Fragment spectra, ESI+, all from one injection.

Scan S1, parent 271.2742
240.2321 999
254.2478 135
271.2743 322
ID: Tentatively N-[3-(methylamino)propyl]dodecanamide, CCCCCCCCCCCC(=O)NCCCNC or a related isomer (C16H34N2O, [M+H]+). Eluted at 8.5 min.
Ranked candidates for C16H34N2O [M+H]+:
N-[3-(methylamino)propyl]dodecanamide, CCCCCCCCCCCC(=O)NCCCNC, p=0.67
none of these, p=0.33
Peak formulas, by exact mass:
271.2743: C16H35N2O+ precursor
254.2478: C16H32NO+ loss of NH3
240.2321: C15H30NO+ loss of CH5N

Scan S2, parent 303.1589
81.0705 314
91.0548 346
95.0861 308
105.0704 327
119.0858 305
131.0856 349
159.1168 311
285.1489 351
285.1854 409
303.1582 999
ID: The ion is C18H23O4+. Eluted at 8.9 min.
Peak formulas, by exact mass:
303.1582: C18H23O4+ precursor
285.1489: C18H21O3+ loss of H2O
159.1168: C12H15+
131.0856: C10H11+
119.0858: C9H11+
105.0704: C8H9+
95.0861: C7H11+
91.0548: C7H7+
81.0705: C6H9+

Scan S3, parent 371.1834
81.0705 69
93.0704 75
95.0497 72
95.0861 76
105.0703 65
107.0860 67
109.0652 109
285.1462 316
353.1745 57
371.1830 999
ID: Ion formula probably C20H28NaO5+. Another ion of the same compound would help confirm this. Eluted at 8.9 min.
Peak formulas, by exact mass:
371.1830: C20H28NaO5+ precursor
285.1462: C16H22NaO3+ loss of C4H6O2
109.0652: C7H9O+
107.0860: C8H11+
105.0703: C8H9+
95.0861: C7H11+
95.0497: C6H7O+
93.0704: C7H9+
81.0705: C6H9+

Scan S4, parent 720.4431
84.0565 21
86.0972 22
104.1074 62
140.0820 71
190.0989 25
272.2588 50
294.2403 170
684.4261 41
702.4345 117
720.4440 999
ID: Precursor loses H2O to 702.4345. By mass alone: 140.0820 C6H10N3O+, 104.1074 C5H14NO+. Commonly read as 104.1074 (choline), though other structures fit. No confident formula. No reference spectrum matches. Eluted at 9.0 min.

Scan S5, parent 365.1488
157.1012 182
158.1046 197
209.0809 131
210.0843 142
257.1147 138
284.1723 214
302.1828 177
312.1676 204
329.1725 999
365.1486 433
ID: C18H27ClNaO4+; most likely C18H27ClO4 as [M+Na]+. No structure assigned. Eluted at 9.1 min.
Peak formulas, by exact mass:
365.1486: C18H27ClNaO4+ precursor
329.1725: C18H26NaO4+ loss of HCl
257.1147: C14H18NaO3+
209.0809: C11H13O4+
157.1012: C12H13+

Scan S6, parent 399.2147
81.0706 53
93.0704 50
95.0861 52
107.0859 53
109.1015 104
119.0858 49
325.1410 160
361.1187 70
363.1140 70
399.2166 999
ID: Ion formula probably C22H32NaO5+. Eluted at 9.4 min.
Peak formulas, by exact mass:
399.2166: C22H32NaO5+ precursor
325.1410: C18H22NaO4+ loss of C4H10O
119.0858: C9H11+
109.1015: C8H13+
107.0859: C8H11+
95.0861: C7H11+
93.0704: C7H9+
81.0706: C6H9+

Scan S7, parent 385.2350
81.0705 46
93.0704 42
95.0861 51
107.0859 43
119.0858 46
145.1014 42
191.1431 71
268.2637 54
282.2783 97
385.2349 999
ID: By mass alone: 145.1014 C11H13+, 119.0858 C9H11+, 107.0859 C8H11+, 95.0861 C7H11+, 93.0704 C7H9+. No confident formula. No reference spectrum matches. Eluted at 9.9 min.

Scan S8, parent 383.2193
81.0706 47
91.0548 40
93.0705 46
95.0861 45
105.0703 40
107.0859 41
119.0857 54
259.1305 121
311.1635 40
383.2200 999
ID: [M+Na]+ of C22H32O4; best candidate, uncertain: Iloprost, CC#CCC(C)C(O)C=CC1C(O)CC2CC(=CCCCC(=O)O)CC21. Another ion of the same compound would help confirm this. Eluted at 9.9 min.
Peak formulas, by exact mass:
383.2200: C22H32NaO4+ precursor
259.1305: C14H20NaO3+
119.0857: C9H11+
107.0859: C8H11+
105.0703: C8H9+
95.0861: C7H11+
93.0705: C7H9+
91.0548: C7H7+
81.0706: C6H9+

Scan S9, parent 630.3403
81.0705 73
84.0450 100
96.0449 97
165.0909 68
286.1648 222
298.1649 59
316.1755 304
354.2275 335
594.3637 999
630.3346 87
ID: By mass alone: 96.0449 C5H6NO+, 84.0450 C4H6NO+. No confident formula. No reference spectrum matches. Eluted at 10.0 min.

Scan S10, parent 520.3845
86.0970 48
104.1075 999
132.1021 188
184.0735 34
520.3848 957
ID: By mass alone: 132.1021 C6H14NO2+, 104.1075 C5H14NO+. Commonly read as 104.1075 (choline), though other structures fit. Candidate ion formulas, none certain: C27H54NO8+ (91% of fragment height). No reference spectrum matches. Eluted at 10.1 min.

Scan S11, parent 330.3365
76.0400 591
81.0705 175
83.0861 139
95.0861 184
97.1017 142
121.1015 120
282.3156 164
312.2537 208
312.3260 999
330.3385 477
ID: C20H44NO2+; most likely C20H43NO2 as [M+H]+. No structure assigned. Eluted at 10.4 min.
Peak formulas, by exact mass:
330.3385: C20H44NO2+ precursor
312.3260: C20H42NO+ loss of H2O
282.3156: C19H40N+ loss of CH4O2
121.1015: C9H13+
97.1017: C7H13+
95.0861: C7H11+
83.0861: C6H11+
81.0705: C6H9+
76.0400: C2H6NO2+

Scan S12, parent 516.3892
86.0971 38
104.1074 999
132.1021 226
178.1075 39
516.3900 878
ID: Tentatively LDGCC 18:1, CCCCCCCCC=CCCCCCCCC(=O)OCC(O)COC(OCC[N+](C)(C)C)C(=O)[O-] or a related isomer (C28H53NO7, [M+H]+). Eluted at 10.4 min.
Ranked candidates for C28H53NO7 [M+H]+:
LDGCC 18:1, CCCCCCCCC=CCCCCCCCC(=O)OCC(O)COC(OCC[N+](C)(C)C)C(=O)[O-], p=0.63
none of these, p=0.37
Peak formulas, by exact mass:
516.3900: C28H54NO7+ precursor
132.1021: C6H14NO2+
104.1074: C5H14NO+

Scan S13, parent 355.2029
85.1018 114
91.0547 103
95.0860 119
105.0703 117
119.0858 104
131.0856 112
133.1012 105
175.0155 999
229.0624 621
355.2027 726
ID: C19H32O4P+; most likely C19H31O4P as [M+H]+. No structure assigned. Eluted at 10.7 min.
Peak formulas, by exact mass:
355.2027: C19H32O4P+ precursor
229.0624: C10H14O4P+
175.0155: C6H8O4P+
133.1012: C10H13+
131.0856: C10H11+
119.0858: C9H11+
105.0703: C8H9+
95.0860: C7H11+
91.0547: C7H7+
85.1018: C6H13+

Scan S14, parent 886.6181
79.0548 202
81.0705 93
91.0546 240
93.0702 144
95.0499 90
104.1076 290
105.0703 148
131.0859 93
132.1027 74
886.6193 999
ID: Ion formula probably C55H84NO8+. Eluted at 10.9 min.
Peak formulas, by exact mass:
886.6193: C55H84NO8+ precursor
132.1027: C6H14NO2+
131.0859: C10H11+
105.0703: C8H9+
104.1076: C5H14NO+
95.0499: C6H7O+
93.0702: C7H9+
91.0546: C7H7+
81.0705: C6H9+
79.0548: C6H7+

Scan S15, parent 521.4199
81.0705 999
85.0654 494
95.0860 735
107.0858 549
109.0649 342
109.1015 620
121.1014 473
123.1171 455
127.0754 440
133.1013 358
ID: C32H57O5+; most likely C32H56O5 as [M+H]+. No structure assigned. Eluted at 11.2 min.
Peak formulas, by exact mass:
133.1013: C10H13+
127.0754: C7H11O2+
123.1171: C9H15+
121.1014: C9H13+
109.1015: C8H13+
109.0649: C7H9O+
107.0858: C8H11+
95.0860: C7H11+
85.0654: C5H9O+
81.0705: C6H9+

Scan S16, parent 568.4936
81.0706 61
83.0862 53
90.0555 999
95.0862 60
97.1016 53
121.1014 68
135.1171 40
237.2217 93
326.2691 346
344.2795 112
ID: C34H66NO5+; most likely C34H65NO5 as [M+H]+. No structure assigned. Class: Carboxylic acids and derivatives. Eluted at 11.5 min.
Ranked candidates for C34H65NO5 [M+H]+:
COC(=O)CNC(=O)CC(CCCCCCCCCCC(C)C)OC(=O)CCCCCCCCCCCC(C)C (in silico), p=0.08
CCCCCCCCCCCCCC(CC(=O)NCC(=O)OC)OC(=O)CCCCCCCCCCCC(C)C (in silico), p=0.07
none of these, p=0.85
Peak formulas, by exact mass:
344.2795: C19H38NO4+
326.2691: C19H36NO3+
237.2217: C16H29O+
135.1171: C10H15+
121.1014: C9H13+
97.1016: C7H13+
95.0862: C7H11+
90.0555: C3H8NO2+
83.0862: C6H11+
81.0706: C6H9+

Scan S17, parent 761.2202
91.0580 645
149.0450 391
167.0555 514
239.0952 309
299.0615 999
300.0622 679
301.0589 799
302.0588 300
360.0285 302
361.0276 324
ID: By mass alone: 149.0450 C5H9O5+. No confident formula. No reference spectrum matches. Eluted at 12.3 min.

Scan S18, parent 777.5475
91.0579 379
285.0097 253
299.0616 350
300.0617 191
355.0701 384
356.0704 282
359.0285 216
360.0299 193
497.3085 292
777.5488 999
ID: No confident formula. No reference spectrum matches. Eluted at 12.4 min.

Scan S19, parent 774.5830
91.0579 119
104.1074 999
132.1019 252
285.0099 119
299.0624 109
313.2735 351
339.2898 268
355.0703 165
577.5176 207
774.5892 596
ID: By mass alone: 132.1019 C6H14NO2+, 104.1074 C5H14NO+. Commonly read as 104.1074 (choline), though other structures fit. No confident formula. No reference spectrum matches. Eluted at 12.5 min.

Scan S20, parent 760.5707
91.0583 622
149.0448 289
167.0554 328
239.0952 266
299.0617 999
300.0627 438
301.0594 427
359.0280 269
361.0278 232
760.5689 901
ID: By mass alone: 149.0448 C5H9O5+. No confident formula. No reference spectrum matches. Eluted at 12.5 min.

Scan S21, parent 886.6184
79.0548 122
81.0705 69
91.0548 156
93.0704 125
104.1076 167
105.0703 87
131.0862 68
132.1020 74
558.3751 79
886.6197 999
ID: Ion formula probably C55H84NO8+. Eluted at 13.0 min.
Peak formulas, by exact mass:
886.6197: C55H84NO8+ precursor
132.1020: C6H14NO2+
131.0862: C10H11+
105.0703: C8H9+
104.1076: C5H14NO+
93.0704: C7H9+
91.0548: C7H7+
81.0705: C6H9+
79.0548: C6H7+

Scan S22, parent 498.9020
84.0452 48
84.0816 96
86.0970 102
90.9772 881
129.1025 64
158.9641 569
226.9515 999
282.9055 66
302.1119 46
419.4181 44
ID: Likely salt cluster ion: C7H3O10F6Na6+. Eluted at 13.1 min.

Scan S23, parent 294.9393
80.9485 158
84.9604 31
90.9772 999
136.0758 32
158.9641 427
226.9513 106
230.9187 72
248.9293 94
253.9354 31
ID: Reads as inorganic or metal-containing ion. Eluted at 13.1 min.

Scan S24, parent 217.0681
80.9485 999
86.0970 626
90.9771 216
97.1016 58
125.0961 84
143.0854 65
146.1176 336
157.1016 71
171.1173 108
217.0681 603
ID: By mass alone: 157.1016 C12H13+, 143.0854 C11H11+. No confident formula. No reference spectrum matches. Eluted at 15.0 min.

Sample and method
Source given for the study: Lingulodinium
Mass spectrometer: Q Exactive
Sample metadata: material: seawater dissolved organic matter (PPL extracted); method: positive mode; setting: coastal pier, red tide bloom
Data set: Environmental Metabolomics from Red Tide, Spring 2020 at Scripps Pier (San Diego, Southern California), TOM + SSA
